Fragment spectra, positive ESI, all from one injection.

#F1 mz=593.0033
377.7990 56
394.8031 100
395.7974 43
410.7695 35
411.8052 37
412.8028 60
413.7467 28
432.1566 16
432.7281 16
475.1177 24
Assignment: Reads as inorganic or metal-containing ion. RT = 92 s

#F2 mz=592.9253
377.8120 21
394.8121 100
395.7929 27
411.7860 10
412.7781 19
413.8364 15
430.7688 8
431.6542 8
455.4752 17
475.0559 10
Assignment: Reads as inorganic or metal-containing ion. RT = 100 s

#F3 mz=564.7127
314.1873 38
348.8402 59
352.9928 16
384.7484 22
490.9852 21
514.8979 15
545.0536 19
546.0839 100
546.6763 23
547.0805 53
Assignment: Reads as inorganic or metal-containing ion. RT = 110 s

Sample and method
Organism: Fungi
MS platform: amaZon X
Preparation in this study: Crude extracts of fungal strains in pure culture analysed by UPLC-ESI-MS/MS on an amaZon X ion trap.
Sample metadata: setting: root endosphere isolate; material: crude extract of pure fungal culture; method: UPLC-ESI-MS/MS, amaZon X
Study: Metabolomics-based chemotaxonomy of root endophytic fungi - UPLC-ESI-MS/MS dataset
